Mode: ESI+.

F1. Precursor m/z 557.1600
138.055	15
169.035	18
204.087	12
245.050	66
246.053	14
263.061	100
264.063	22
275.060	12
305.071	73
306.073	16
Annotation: Tentative formulas, best first: C23H29N2O14+, score 0.27. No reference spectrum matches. RT 19 s.

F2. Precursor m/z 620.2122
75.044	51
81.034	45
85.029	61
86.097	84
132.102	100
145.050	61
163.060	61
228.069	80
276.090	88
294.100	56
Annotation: By mass alone: 86.097 C5H12N+, 85.029 C4H5O2+, 81.034 C5H5O+, 75.044 C3H7O2+. No formula scored well. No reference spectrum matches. RT 23 s.

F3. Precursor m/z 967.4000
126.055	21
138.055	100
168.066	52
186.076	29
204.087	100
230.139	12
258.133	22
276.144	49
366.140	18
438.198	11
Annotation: No formula scored well. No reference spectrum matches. RT 26 s.

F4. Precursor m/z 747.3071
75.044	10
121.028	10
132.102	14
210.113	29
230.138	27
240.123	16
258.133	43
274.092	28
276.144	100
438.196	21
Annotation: By mass alone: 132.102 C6H14NO2+, 75.044 C3H7O2+. No formula scored well. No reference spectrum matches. RT 28 s.

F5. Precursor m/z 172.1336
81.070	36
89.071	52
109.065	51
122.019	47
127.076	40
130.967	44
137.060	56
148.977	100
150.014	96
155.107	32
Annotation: Precursor loses NH3 to 155.107, C2H7N to 127.076, C3H9NO2 to 81.070. Tentative composition C9H18NO2+. May be an in-source fragment. Some main peaks are unassigned, so the spectrum may be mixed. RT 70 s.

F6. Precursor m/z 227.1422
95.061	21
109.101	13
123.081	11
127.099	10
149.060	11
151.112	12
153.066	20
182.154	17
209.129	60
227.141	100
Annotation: By mass alone: 151.112 C10H15O+, 123.081 C8H11O+, 109.101 C8H13+. No formula scored well. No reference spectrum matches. RT 75 s.

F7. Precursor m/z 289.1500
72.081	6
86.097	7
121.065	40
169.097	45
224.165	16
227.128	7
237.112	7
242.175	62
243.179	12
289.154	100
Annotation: By mass alone: 169.097 C8H13N2O2+, 86.097 C5H12N+, 72.081 C4H10N+. No formula scored well. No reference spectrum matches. RT 103 s.

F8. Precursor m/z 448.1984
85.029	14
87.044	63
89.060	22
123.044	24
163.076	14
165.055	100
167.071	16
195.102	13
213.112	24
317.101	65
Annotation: By mass alone: 123.044 C7H7O2+, 89.060 C4H9O2+, 87.044 C4H7O2+, 85.029 C4H5O2+. No formula scored well. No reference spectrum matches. RT 110 s.

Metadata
Species: Homo sapiens
Mass spectrometer: Q Exactive
Study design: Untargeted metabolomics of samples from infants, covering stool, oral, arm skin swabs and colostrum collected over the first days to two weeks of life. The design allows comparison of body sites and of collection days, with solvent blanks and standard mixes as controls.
Time: day 6
Method: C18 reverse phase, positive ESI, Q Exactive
Extract: ethanol-water (9:1)
Material: feces
Repository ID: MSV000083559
